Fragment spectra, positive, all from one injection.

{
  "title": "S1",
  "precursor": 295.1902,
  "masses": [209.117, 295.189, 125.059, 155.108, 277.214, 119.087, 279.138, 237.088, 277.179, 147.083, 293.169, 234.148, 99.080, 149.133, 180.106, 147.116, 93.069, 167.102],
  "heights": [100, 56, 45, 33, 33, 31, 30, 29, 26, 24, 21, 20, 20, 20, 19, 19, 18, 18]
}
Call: Ion formula probably C17H27O4+. Observed at 4.2 min.

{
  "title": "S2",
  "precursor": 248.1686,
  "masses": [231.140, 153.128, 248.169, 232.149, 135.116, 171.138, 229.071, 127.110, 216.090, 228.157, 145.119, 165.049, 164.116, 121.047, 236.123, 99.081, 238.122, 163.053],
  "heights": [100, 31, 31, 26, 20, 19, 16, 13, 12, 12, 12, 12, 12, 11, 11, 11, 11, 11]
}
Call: Ion formula probably C12H26NO2S+. Observed at 4.1 min.

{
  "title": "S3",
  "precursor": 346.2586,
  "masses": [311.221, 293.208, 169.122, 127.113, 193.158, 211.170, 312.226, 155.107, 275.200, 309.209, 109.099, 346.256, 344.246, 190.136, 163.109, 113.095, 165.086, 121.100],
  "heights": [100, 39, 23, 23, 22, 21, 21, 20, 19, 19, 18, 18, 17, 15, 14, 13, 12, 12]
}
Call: Ion formula probably C18H36NO5+. Estimated probability 0.83. Observed at 4.1 min.
Annotated peaks: 346.256 precursor; 311.221 C18H31O4+ loss of H2O + NH3; 275.200 C18H27O2+ loss of H9NO3; 211.170 C13H23O2+; 190.136 C13H18O+•; 169.122 C10H17O2+; 155.107 C9H15O2+; 113.095 C7H13O+

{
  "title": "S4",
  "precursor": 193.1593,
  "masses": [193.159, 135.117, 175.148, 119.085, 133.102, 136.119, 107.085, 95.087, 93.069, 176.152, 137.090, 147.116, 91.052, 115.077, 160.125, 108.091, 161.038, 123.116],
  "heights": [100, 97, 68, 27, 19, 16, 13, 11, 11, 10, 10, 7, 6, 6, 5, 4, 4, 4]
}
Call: Likely formula C13H20O ([M+H]+, ion C13H21O+). Estimated probability 0.76. Observed at 4.2 min.
Annotated peaks: 193.159 precursor; 175.148 C13H19+ loss of H2O; 147.116 C11H15+ loss of C2H6O; 135.117 C10H15+ loss of C3H6O; 133.102 C10H13+ loss of C3H8O; 123.116 C9H15+ loss of C4H6O; 119.085 C9H11+ loss of C4H10O; 107.085 C8H11+ loss of C5H10O; 93.069 C7H9+
Ranked candidates for C13H20O [M+H]+: Ionone, CC(=O)C=CC1C(C)=CCCC1(C)C 0.09; 1-(3-methyl-6-prop-1-en-2-ylcyclohex-2-en-1-yl)propan-2-one, C=C(C)C1CCC(C)=CC1CC(C)=O 0.05; pseudoionone, CC(=O)C=CC=C(C)CCC=C(C)C 0.04; none of these 0.82

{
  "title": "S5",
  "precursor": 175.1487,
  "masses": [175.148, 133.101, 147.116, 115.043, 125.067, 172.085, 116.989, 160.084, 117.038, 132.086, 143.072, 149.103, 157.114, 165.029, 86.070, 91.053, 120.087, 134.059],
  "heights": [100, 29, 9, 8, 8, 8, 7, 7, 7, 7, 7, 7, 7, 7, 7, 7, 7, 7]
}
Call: Ion formula probably C13H19+. Observed at 4.2 min.

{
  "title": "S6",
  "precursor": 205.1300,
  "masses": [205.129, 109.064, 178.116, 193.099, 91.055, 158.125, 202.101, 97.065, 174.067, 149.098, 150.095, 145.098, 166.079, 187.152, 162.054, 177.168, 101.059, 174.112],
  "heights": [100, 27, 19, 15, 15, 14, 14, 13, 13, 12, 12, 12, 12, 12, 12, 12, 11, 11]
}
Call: Unassigned. Observed at 4.2 min.

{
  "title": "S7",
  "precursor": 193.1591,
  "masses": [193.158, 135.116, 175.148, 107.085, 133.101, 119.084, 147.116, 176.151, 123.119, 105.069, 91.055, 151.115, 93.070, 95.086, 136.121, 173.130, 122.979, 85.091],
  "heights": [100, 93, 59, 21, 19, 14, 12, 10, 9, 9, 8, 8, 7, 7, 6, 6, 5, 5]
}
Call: Composition C13H21O+; not identified further. A better scan would help confirm this. Estimated probability 0.98. Observed at 4.2 min.
Annotated peaks: 193.158 precursor; 175.148 C13H19+ loss of H2O; 135.116 C10H15+ loss of C3H6O; 133.101 C10H13+ loss of C3H8O; 107.085 C8H11+ loss of C5H10O; 105.069 C8H9+ loss of C5H12O; 95.086 C7H11+ loss of C6H10O; 93.070 C7H9+
Ranked candidates for C13H20O [M+H]+: Ionone, CC(=O)C=CC1C(C)=CCCC1(C)C 0.21; beta-ionone, CC(=O)C=CC1=C(C)CCCC1(C)C 0.13; pseudoionone, CC(=O)C=CC=C(C)CCC=C(C)C 0.07; Cycloionone, CC1=CC=C2C(C)(C)CCCC2(C)O1 0.05; CC(=O)CCC1=C(C)C=CCC1(C)C 0.04; none of these 0.50

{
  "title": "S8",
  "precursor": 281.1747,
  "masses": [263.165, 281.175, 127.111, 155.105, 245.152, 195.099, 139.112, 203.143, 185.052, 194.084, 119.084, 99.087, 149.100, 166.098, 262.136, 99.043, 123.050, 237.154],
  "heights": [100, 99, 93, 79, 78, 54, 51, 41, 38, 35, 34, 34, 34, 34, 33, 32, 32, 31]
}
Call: Composition C16H25O4+; not identified further. Observed at 4.1 min.

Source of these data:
Listed for the study as a whole: Homo sapiens, environmental samples
Mass spectrometer: maXis
Preparation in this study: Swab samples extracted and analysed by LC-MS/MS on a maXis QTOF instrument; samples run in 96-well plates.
Material: house floor surface
Project: Amazon skin and environmental samples
Keywords: Amazon, skin, environment
MassIVE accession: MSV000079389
